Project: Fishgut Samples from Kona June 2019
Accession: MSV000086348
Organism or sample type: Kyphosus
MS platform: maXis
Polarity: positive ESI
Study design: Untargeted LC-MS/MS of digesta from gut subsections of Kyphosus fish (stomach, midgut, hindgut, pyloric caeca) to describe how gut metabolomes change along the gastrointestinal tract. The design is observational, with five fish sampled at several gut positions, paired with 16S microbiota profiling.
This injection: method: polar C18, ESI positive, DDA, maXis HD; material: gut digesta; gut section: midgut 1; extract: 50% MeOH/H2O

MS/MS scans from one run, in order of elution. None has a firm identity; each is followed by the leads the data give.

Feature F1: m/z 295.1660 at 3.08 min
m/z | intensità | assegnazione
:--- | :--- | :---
84.0442 | 137 | C4H6NO+
84.0811 | 472 | C5H10N+
85.0835 | 73 | 
86.0968 | 858 | C5H12N+
102.0554 | 119 | C4H8NO2+
103.0548 | 112 | C8H7+
110.0714 | 609 | 
116.0710 | 65 | C5H10NO2+
119.0500 | 130 | C8H7O+
120.0811 | 999 | 
121.0857 | 88 | 
123.0440 | 203 | C7H7O2+
129.1020 | 531 | 
130.0868 | 285 | C6H12NO2+
136.0756 | 698 | C8H10NO+
147.0448 | 133 | C9H7O2+
147.1127 | 186 | C6H15N2O2+
156.0769 | 120 | 
165.0554 | 355 | C9H9O3+
166.0864 | 244 | C9H12NO2+
182.0800 | 125 | 
187.1436 | 113 | C9H19N2O2+
Likely H-Leu-Tyr-OH, CC(C)CC(N)C(=O)NC(Cc1ccc(O)cc1)C(=O)O or a close isomer (C15H22N2O4, [M+H]+). Class: Carboxylic acids and derivatives.
Structure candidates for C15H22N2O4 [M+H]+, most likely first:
H-Leu-Tyr-OH, CC(C)CC(N)C(=O)NC(Cc1ccc(O)cc1)C(=O)O, p=0.12
2-(6-aminohexanoylamino)-3-(4-hydroxyphenyl)propanoic acid, NCCCCCC(=O)NC(Cc1ccc(O)cc1)C(=O)O, p=0.05
not listed, p=0.83

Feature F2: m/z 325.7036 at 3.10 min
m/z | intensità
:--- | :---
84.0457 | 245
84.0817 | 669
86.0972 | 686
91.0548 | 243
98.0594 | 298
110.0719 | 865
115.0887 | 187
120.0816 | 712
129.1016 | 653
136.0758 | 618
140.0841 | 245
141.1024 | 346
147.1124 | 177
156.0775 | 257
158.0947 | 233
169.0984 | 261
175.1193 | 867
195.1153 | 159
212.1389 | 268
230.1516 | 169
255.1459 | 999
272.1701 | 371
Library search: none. Formula: undetermined. Small ions: 91.0548 C7H7+, 86.0972 C5H12N+, 84.0817 C5H10N+. Commonly read as 91.0548 (benzyl or tropylium), 86.0972 (leucine or isoleucine immonium), 84.0817 (lysine or pipecolate immonium), though other structures fit.

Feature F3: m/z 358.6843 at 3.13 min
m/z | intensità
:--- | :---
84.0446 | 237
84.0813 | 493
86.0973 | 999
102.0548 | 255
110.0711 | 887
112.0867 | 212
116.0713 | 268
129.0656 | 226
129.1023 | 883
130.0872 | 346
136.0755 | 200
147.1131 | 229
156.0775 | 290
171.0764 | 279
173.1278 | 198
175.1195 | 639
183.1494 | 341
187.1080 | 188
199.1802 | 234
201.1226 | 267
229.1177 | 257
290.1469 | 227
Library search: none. Formula: undetermined. Small ions: 147.1131 C6H15N2O2+, 130.0872 C6H12NO2+, 129.0656 C5H9N2O2+, 116.0713 C5H10NO2+, 112.0867 C5H10N3+, 110.0711 C5H8N3+, 102.0548 C4H8NO2+, 86.0973 C5H12N+, 84.0813 C5H10N+, 84.0446 C4H6NO+. Commonly read as 110.0711 (histidine immonium), 86.0973 (leucine or isoleucine immonium), 84.0813 (lysine or pipecolate immonium), though other structures fit.

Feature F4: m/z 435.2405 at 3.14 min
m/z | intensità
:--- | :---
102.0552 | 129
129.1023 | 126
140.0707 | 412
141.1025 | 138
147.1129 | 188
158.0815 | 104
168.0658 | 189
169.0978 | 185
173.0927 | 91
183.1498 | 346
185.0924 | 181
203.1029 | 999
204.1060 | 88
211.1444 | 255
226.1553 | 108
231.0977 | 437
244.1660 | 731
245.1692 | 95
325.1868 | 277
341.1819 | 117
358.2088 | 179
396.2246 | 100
Reads as magnesium adduct ion (MgC15H38N3O8Na+).

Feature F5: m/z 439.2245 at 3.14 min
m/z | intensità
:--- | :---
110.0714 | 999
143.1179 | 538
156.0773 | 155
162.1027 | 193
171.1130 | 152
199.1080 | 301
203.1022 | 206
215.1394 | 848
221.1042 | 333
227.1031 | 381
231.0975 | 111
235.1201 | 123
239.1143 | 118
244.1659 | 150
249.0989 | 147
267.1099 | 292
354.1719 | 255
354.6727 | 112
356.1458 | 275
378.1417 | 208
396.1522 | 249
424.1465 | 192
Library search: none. Formula: undetermined. Small ions: 162.1027 C9H12N3+, 110.0714 C5H8N3+. Commonly read as 110.0714 (histidine immonium), though other structures fit.

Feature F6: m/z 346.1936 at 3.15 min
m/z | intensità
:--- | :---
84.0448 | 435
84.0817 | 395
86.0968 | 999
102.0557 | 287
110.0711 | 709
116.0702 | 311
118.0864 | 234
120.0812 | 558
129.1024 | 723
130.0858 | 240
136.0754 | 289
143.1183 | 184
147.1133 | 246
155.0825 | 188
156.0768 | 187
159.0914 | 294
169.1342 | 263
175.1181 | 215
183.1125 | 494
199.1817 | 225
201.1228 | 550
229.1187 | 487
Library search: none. Formula: undetermined. Small ions: 169.1342 C9H17N2O+, 159.0914 C10H11N2+, 143.1183 C7H15N2O+, 118.0864 C5H12NO2+, 116.0702 C5H10NO2+, 110.0711 C5H8N3+, 102.0557 C4H8NO2+, 86.0968 C5H12N+, 84.0817 C5H10N+, 84.0448 C4H6NO+. Commonly read as 159.0914 (tryptophan immonium), 110.0711 (histidine immonium), 86.0968 (leucine or isoleucine immonium), though other structures fit.

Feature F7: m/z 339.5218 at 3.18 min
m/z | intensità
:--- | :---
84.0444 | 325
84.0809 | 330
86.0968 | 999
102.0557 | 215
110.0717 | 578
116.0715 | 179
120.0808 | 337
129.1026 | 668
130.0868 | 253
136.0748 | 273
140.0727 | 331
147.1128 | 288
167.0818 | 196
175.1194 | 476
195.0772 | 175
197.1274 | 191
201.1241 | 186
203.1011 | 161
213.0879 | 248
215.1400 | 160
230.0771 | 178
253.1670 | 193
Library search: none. Formula: undetermined. Small ions: 130.0868 C6H12NO2+, 116.0715 C5H10NO2+, 102.0557 C4H8NO2+, 86.0968 C5H12N+, 84.0809 C5H10N+, 84.0444 C4H6NO+. Commonly read as 84.0809 (lysine or pipecolate immonium), 84.0444 (glutamate or glutamine fragment), though other structures fit.

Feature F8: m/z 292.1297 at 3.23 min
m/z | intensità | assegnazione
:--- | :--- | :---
84.0447 | 148 | C4H6NO+
103.0542 | 104 | C8H7+
107.0489 | 30 | 
120.0809 | 999 | 
131.0495 | 59 | C9H7O+
146.0601 | 51 | C9H8NO+
166.0867 | 97 | C9H12NO2+
186.0916 | 134 | C12H12NO+
188.0704 | 72 | C11H10NO2+
232.0978 | 68 | C13H14NO3+ loss of CH4N2O
Ion formula C14H18N3O4+; adduct and structure open. Class: Carboxylic acids and derivatives. A better scan would help confirm this.
Structure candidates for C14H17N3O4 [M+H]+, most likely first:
NC(CO)C(=O)NC(Cc1c[nH]c2ccccc12)C(=O)O, p=0.30
Trp-Ser, NC(Cc1c[nH]c2ccccc12)C(=O)NC(CO)C(=O)O, p=0.03
not listed, p=0.67

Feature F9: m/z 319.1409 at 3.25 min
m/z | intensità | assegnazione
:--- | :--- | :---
84.0812 | 155 | C5H10N+
86.0967 | 209 | C5H12N+
110.0714 | 359 | C5H8N3+
112.0869 | 180 | C5H10N3+
116.0707 | 268 | C5H10NO2+
120.0808 | 329 | 
129.1024 | 167 | 
130.0653 | 484 | C9H8N+
144.0804 | 191 | C10H10N+
146.0600 | 486 | C9H8NO+
150.0916 | 218 | C9H12NO+
156.0775 | 163 | C6H10N3O2+
159.0921 | 245 | C10H11N2+
169.0776 | 190 | 
170.0611 | 138 | C11H8NO+
171.0918 | 132 | C11H11N2+
180.1027 | 210 | C10H14NO2+
188.0707 | 999 | C11H10NO2+
211.1563 | 205 | 
239.1509 | 671 | 
240.1527 | 141 | 
243.0771 | 164 | C13H11N2O3+ loss of C2H8N2O
[M+H]+ of C15H18N4O4; a weak lead is Asn-Trp, NC(=O)CC(N)C(=O)NC(Cc1c[nH]c2ccccc12)C(=O)O or something close to it.
Structure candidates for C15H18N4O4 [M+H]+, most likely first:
Asn-Trp, NC(=O)CC(N)C(=O)NC(Cc1c[nH]c2ccccc12)C(=O)O, p=0.64
not listed, p=0.36

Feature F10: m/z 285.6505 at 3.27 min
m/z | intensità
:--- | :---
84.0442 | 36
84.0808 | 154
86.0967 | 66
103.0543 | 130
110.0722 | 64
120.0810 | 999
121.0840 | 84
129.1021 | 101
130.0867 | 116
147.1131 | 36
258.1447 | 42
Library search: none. Formula: undetermined. Small ions: 84.0808 C5H10N+. Commonly read as 84.0808 (lysine or pipecolate immonium), though other structures fit.

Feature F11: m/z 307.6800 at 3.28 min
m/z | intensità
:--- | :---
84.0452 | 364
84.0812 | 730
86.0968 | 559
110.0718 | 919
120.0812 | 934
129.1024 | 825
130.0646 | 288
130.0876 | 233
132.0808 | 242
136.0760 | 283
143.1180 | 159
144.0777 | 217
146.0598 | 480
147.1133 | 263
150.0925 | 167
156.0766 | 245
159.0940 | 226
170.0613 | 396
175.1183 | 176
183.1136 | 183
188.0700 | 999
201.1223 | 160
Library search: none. Formula: undetermined. Small ions: 86.0968 C5H12N+, 84.0812 C5H10N+, 84.0452 C4H6NO+. Commonly read as 86.0968 (leucine or isoleucine immonium), 84.0812 (lysine or pipecolate immonium), 84.0452 (glutamate or glutamine fragment), though other structures fit.

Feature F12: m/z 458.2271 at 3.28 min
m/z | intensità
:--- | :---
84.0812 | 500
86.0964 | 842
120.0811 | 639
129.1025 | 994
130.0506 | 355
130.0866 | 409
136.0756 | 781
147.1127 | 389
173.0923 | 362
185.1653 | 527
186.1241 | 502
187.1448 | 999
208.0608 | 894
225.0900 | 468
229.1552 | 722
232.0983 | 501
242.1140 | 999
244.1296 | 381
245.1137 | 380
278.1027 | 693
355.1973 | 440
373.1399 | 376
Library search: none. Formula: undetermined. Small ions: 173.0923 C7H13N2O3+, 147.1127 C6H15N2O2+, 130.0866 C6H12NO2+, 130.0506 C5H8NO3+, 86.0964 C5H12N+, 84.0812 C5H10N+. Commonly read as 86.0964 (leucine or isoleucine immonium), 84.0812 (lysine or pipecolate immonium), though other structures fit.

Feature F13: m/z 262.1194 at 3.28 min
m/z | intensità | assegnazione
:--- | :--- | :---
84.0807 | 99 | C5H10N+
85.0403 | 40 | C3H5N2O+
110.0703 | 72 | 
118.0653 | 157 | C8H8N+
120.0810 | 109 | 
129.1027 | 57 | 
130.0656 | 214 | C9H8N+
132.0815 | 251 | C9H10N+
142.0649 | 84 | C10H8N+
143.0723 | 40 | 
144.0813 | 207 | C10H10N+
145.0844 | 42 | 
146.0603 | 862 | C9H8NO+
147.0649 | 83 | 
158.0846 | 37 | 
159.0917 | 278 | C10H11N2+
160.0954 | 42 | 
170.0603 | 213 | C11H8NO+ loss of C2H8N2O2
171.0927 | 43 | C11H11N2+ loss of C2H5NO3
188.0712 | 999 | C11H10NO2+ loss of C2H6N2O
189.0748 | 141 | 
216.1146 | 39 | 
Likely Glycyl-tryptophan, NCC(=O)NC(Cc1c[nH]c2ccccc12)C(=O)O or a close isomer (C13H15N3O3, [M+H]+). Class: Carboxylic acids and derivatives.
Structure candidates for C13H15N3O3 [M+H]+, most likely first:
Glycyl-tryptophan, NCC(=O)NC(Cc1c[nH]c2ccccc12)C(=O)O, p=0.71
not listed, p=0.29

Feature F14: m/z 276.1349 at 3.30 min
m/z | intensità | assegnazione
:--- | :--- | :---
110.0713 | 57 | C5H8N3+
118.0648 | 79 | C8H8N+
120.0824 | 35 | 
130.0656 | 60 | C9H8N+
132.0815 | 82 | C9H10N+
144.0811 | 166 | C10H10N+
146.0603 | 605 | C9H8NO+
147.0646 | 56 | 
159.0921 | 123 | C10H11N2+
170.0604 | 72 | C11H8NO+
188.0710 | 999 | C11H10NO2+ loss of C3H8N2O
189.0738 | 107 | 
205.0977 | 55 | C11H13N2O2+ loss of C3H5NO
Likely Alanyl-tryptophan, CC(N)C(=O)NC(Cc1c[nH]c2ccccc12)C(=O)O or a close isomer (C14H17N3O3, [M+H]+). Class: Carboxylic acids and derivatives.
Structure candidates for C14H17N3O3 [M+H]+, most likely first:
Alanyl-tryptophan, CC(N)C(=O)NC(Cc1c[nH]c2ccccc12)C(=O)O, p=0.71
not listed, p=0.29

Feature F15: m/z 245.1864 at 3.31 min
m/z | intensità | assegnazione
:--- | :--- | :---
84.0454 | 39 | 
84.0807 | 93 | C5H10N+
85.0285 | 999 | C4H5O2+
86.0314 | 50 | 
86.0969 | 821 | C5H12N+
87.1007 | 40 | 
88.0216 | 39 | 
103.0545 | 59 | C8H7+
110.0710 | 69 | 
120.0804 | 180 | 
129.1019 | 78 | 
130.0683 | 37 | 
144.1002 | 122 | 
170.0602 | 43 | 
187.0940 | 62 | 
Ion formula probably C12H25N2O3+. Class: Carboxylic acids and derivatives. A better scan would help confirm this.
